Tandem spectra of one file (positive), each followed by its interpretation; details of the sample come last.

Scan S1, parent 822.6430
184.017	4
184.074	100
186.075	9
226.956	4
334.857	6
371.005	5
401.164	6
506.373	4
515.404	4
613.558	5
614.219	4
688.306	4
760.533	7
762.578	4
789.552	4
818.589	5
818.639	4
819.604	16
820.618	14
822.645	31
Best ion formula, uncertain: C45H90N3NaO6P+. Another ion of the same compound would help confirm this. RT = 339 s.
Annotated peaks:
m/z 762.578 C43H82NNaO6P+ (C2H8N2 lost)
m/z 822.645 C45H90N3NaO6P+ precursor

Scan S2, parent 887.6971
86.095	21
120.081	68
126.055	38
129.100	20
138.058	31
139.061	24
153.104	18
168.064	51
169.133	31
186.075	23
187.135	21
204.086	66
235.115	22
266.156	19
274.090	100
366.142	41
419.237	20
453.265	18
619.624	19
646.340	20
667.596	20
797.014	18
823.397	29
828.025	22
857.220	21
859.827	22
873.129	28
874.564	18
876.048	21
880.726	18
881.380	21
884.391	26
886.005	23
Low-mass fragments fit 153.104 C8H13N2O+, 86.095 C5H12N+. Often a marker: 86.095 (leucine or isoleucine immonium); isomers are possible. No confident formula. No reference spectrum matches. RT = 216 s

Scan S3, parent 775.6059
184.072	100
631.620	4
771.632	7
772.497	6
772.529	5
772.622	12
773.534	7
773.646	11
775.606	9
Best ion formula, uncertain: C42H84N2O8P+. Another ion of the same compound would help confirm this. RT = 363 s.
Annotated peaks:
m/z 184.072 C5H15NO4P+

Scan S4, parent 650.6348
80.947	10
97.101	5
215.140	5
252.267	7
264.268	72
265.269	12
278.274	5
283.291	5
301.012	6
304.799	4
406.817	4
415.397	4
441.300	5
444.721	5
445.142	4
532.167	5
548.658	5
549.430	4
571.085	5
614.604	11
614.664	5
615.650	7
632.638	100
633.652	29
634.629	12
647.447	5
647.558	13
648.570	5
Best ion formula, uncertain: C42H82NO3+. The selected precursor is its M+2 isotope peak. RT = 386 s

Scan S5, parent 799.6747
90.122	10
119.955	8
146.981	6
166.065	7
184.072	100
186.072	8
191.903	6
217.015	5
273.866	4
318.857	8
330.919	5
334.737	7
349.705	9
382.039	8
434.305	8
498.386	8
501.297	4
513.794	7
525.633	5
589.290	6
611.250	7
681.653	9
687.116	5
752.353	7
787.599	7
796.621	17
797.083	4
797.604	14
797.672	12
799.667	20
Tentatively the lipid SM 41:2;O2 (C46H91N2O6P, [M+H]+). RT = 285 s.
Annotated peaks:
m/z 184.072 C5H15NO4P+
m/z 799.667 C46H92N2O6P+ precursor

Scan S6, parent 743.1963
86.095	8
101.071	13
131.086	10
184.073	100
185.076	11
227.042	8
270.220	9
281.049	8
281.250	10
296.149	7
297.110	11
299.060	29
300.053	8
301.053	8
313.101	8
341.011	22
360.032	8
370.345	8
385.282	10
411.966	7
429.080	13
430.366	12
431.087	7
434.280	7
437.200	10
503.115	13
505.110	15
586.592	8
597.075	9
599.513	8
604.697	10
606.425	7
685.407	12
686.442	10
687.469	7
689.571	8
Low-mass fragments fit 101.071 C4H9N2O+, 86.095 C5H12N+. No confident formula. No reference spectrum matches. RT = 384 s

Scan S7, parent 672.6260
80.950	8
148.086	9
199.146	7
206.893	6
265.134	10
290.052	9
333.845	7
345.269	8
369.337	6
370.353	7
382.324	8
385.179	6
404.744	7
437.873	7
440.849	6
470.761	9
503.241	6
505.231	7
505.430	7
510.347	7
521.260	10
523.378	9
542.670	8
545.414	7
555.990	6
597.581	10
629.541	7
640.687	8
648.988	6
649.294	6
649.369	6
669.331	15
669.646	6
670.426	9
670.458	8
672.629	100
Ion formula C42H83NNaO3+; adduct and structure open. Another ion of the same compound would help confirm this. RT = 391 s

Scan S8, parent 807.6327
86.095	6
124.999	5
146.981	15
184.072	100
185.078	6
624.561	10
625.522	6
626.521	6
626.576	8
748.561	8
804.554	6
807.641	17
Best ion formula, uncertain: C45H89N2NaO6P+. RT = 448 s.
Annotated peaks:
m/z 86.095 C5H12N+
m/z 748.561 C42H80NNaO6P+ (C3H9N lost)
m/z 807.641 C45H89N2NaO6P+ precursor

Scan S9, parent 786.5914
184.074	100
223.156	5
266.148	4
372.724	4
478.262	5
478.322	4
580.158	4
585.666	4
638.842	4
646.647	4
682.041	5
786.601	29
Best ion formula, uncertain: C44H85NO8P+. This scan alone may not settle the call. RT = 253 s.
Annotated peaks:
m/z 478.262 C22H41NO8P+
m/z 786.601 C44H85NO8P+ precursor

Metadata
Organism or sample type: Homo sapiens
MS platform: maXis
Study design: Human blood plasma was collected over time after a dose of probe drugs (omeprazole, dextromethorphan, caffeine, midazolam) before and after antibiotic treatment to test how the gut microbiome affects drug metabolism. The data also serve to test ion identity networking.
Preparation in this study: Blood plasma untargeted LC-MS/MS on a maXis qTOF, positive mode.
Material: blood plasma
Method: LC-MS/MS positive mode maXis
Time: 240 min after dosing
Clinical group: after antibiotics
Treatment: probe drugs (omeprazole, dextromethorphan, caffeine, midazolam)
Project: INN - Drug Metabolism Blood
